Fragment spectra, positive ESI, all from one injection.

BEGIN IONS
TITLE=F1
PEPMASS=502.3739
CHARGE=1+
85.101 22 C6H13+
89.060 100
121.065 54 C8H9O+
133.086 69
165.091 42 C10H13O2+
177.112 19
247.206 27 C17H27O+
291.232 38
359.207 40 C18H31O7+
485.348 25 C27H49O7+
END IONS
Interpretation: Tentatively CCCCCCCCCc1ccc(OCCOCCOCCOCCOCCOCCO)cc1 or a related isomer (C27H48O7, [M+NH4]+). Eluted at 10.7 min.
Candidates for C27H48O7 [M+NH4]+, with the chance of each: 0.21 CCCCCCC(C)(C)c1ccc(OCCOCCOCCOCCOCCOCCO)cc1 | 0.14 CCCCCCCCCc1ccc(OCCOCCOCCOCCOCCOCCO)cc1 | 0.65 not listed

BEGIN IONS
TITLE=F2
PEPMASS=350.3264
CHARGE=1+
81.070 4 C6H9+
85.101 55 C6H13+
87.044 4
89.060 73
95.086 4 C7H11+
99.117 5 C7H15+
107.070 4
133.086 23
151.097 100 C6H15O4+
333.303 22
END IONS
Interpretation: Tentatively 2-[2-(2-tridecoxyethoxy)ethoxy]ethanol, CCCCCCCCCCCCCOCCOCCOCCO or a related isomer (C19H40O4, [M+NH4]+). Eluted at 10.9 min.
Candidates for C19H40O4 [M+NH4]+, with the chance of each: 0.56 2-[2-(2-tridecoxyethoxy)ethoxy]ethanol, CCCCCCCCCCCCCOCCOCCOCCO | 0.44 not listed

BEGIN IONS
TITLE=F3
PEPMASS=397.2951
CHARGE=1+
85.101 27 C6H13+
89.060 54
93.070 15 C7H9+
95.086 16 C7H11+
109.101 16 C8H13+
121.065 100 C8H9O+
133.086 31
165.091 54 C10H13O2+
271.154 41 C14H23O5+
379.316 23
END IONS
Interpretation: Tentatively nonoxynol 4, CCCCCCCCCc1ccc(OCCOCCOCCOCCO)cc1 or a related isomer (C23H40O5, [M+H]+). Eluted at 10.8 min.
Candidates for C23H40O5 [M+H]+, with the chance of each: 0.25 CCCCCCC(C)(C)c1ccc(OCCOCCOCCOCCO)cc1 | 0.19 nonoxynol 4, CCCCCCCCCc1ccc(OCCOCCOCCOCCO)cc1 | 0.56 not listed

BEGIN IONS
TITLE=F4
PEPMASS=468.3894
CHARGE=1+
85.101 15 C6H13+
87.044 3
89.060 100
95.085 3
133.086 59
177.112 21
195.123 10 C8H19O5+
239.148 3
283.176 45 C12H27O7+
451.365 3
END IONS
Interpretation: Ion C24H54NO7+, likely [M+NH4]+ of C24H50O7; structure open. Eluted at 10.8 min.
Candidates for C24H50O7 [M+NH4]+, with the chance of each: 0.38 Hexaethylene glycol monododecyl ether, CCCCCCCCCCCCOCCOCCOCCOCCOCCOCCO | 0.05 CCCCCCCCCCC(C)OCCOCCOCCOCCOCCOCCO (in silico) | 0.57 not listed

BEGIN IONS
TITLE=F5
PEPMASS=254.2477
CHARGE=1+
81.070 24 C6H9+
83.086 51 C6H11+
95.086 23 C7H11+
97.101 38 C7H13+
114.091 18 C6H12NO+
121.101 19 C9H13+
135.117 25 C10H15+
219.211 40 C16H27+
237.222 31 C16H29O+
254.248 100 precursor
END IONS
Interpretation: Ion C16H32NO+, likely [M+H]+ of C16H31NO; structure open. Class: Fatty Acyls. Eluted at 10.9 min.

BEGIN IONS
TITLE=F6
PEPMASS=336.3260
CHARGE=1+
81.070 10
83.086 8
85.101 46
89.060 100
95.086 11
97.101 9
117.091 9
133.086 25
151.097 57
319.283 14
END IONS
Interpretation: Best ion formula, uncertain: C22H42NO+. A better scan would help confirm this. Much of the strong signal is not assigned to this ion. Eluted at 10.9 min.

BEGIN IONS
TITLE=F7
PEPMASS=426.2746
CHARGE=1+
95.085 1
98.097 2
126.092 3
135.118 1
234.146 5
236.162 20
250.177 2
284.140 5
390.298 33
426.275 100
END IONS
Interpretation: Neutral losses: HCl to 390.298. Fragments with one fitting formula: 126.092 C7H12NO+, 98.097 C6H12N+. Eluted at 10.8 min.

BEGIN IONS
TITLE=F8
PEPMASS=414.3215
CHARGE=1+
85.101 23 C6H13+
89.060 52
93.070 8 C7H9+
121.065 71 C8H9O+
133.086 27
165.091 47 C10H13O2+
177.112 7
209.117 12 C12H17O3+
271.154 100 C14H23O5+
397.295 9 C23H41O5+
END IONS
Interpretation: Ion C23H44NO5+, likely [M+NH4]+ of C23H40O5; structure open. Eluted at 10.7 min.
Candidates for C23H40O5 [M+NH4]+, with the chance of each: 0.30 CCCCCCC(C)(C)c1ccc(OCCOCCOCCOCCO)cc1 | 0.70 not listed

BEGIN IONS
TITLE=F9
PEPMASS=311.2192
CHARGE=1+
81.070 19 C6H9+
83.086 19 C6H11+
95.086 44 C7H11+
109.101 30 C8H13+
114.961 32
121.101 19 C9H13+
135.117 18 C10H15+
183.175 22 C12H23O+
279.231 19
311.219 100 precursor
END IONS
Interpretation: Ion C16H32NaO4+, likely [M+Na]+ of C16H32O4; structure open. Eluted at 10.9 min.

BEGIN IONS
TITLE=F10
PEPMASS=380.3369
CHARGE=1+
85.101 17 C6H13+
89.060 100
97.101 3
107.070 7 C4H11O3+
133.086 42
151.097 6 C6H15O4+
177.112 10
195.123 35 C8H19O5+
257.248 4
363.311 37 C20H43O5+
END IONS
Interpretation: [M+NH4]+ of C20H42O5; probably 3,6,9,12-Tetraoxatetracosan-1-ol, CCCCCCCCCCCCOCCOCCOCCOCCO or a near isomer. Eluted at 10.9 min.
Candidates for C20H42O5 [M+NH4]+, with the chance of each: 0.83 3,6,9,12-Tetraoxatetracosan-1-ol, CCCCCCCCCCCCOCCOCCOCCOCCO | 0.06 2-[2-[2-[2-(3-methylundecoxy)ethoxy]ethoxy]ethoxy]ethanol, CCCCCCCCC(C)CCOCCOCCOCCOCCO | 0.11 not listed

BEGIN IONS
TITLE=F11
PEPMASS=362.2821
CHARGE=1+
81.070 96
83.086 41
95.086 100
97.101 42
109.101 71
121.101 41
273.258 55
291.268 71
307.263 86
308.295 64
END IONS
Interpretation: Fragments with one fitting formula: 121.101 C9H13+, 109.101 C8H13+, 97.101 C7H13+, 95.086 C7H11+, 83.086 C6H11+, 81.070 C6H9+. Eluted at 10.8 min.

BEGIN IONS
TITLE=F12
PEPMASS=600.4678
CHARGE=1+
85.101 4 C6H13+
87.044 5 C4H7O2+
89.060 100 C4H9O2+
107.070 4
131.070 3
133.086 73 C6H13O3+
177.112 23 C8H17O4+
221.139 3
371.227 4
415.254 20 C18H39O10+
END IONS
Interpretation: [M+NH4]+ of C30H62O10; probably Polidocanol, CCCCCCCCCCCCOCCOCCOCCOCCOCCOCCOCCOCCOCCO or a near isomer. Eluted at 10.8 min.
Candidates for C30H62O10 [M+NH4]+, with the chance of each: 0.86 Polidocanol, CCCCCCCCCCCCOCCOCCOCCOCCOCCOCCOCCOCCOCCO | 0.14 not listed

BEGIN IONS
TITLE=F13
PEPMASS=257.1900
87.977 20
133.102 5 C10H13+
145.101 5 C11H13+
159.117 4 C12H15+
173.133 8 C13H17+
173.989 32
183.117 5 C14H15+
197.132 5 C15H17+
201.127 7 C14H17O+
257.190 100 precursor
END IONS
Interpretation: Ion formula C18H25O+; adduct and structure open. Eluted at 10.8 min.

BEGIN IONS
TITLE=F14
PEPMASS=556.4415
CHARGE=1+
85.102 3
87.044 4
89.060 100 C4H9O2+
107.070 3
133.086 62 C6H13O3+
177.112 20 C8H17O4+
221.139 2
283.175 4
371.228 22 C16H35O9+
END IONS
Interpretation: [M+NH4]+ of C28H58O9; probably Octaethylene glycol monododecyl ether, CCCCCCCCCCCCOCCOCCOCCOCCOCCOCCOCCOCCO or a near isomer. Class: Organooxygen compounds. Eluted at 10.8 min.
Candidates for C28H58O9 [M+NH4]+, with the chance of each: 0.74 Octaethylene glycol monododecyl ether, CCCCCCCCCCCCOCCOCCOCCOCCOCCOCCOCCOCCO | 0.26 not listed

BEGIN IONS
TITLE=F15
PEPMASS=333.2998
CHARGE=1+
85.101 56 C6H13+
89.060 100
91.054 32 C7H7+
107.086 8 C8H11+
109.101 8 C8H13+
121.101 8 C9H13+
133.086 24
151.097 50 C6H15O4+
240.268 8
241.272 21
END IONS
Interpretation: Tentatively 2-[2-(2-tridecoxyethoxy)ethoxy]ethanol, CCCCCCCCCCCCCOCCOCCOCCO or a related isomer (C19H40O4, [M+H]+). Eluted at 10.9 min.
Candidates for C19H40O4 [M+H]+, with the chance of each: 0.60 2-[2-(2-tridecoxyethoxy)ethoxy]ethanol, CCCCCCCCCCCCCOCCOCCOCCO | 0.04 2-[2-[2-(11-methyldodecoxy)ethoxy]ethoxy]ethanol, CC(C)CCCCCCCCCCOCCOCCOCCO | 0.36 not listed

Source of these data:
Source given for the study: environmental samples
Mass spectrometer: Q Exactive
Preparation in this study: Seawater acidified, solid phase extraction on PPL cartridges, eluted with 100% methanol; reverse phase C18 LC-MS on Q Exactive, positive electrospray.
This injection: extract: solid phase extraction (PPL), methanol; method: C18 reverse phase, Q Exactive, positive ESI; material: dissolved organic matter from seawater (PPL extract)
Dataset: Lab ETNP 2017 and 2018
MassIVE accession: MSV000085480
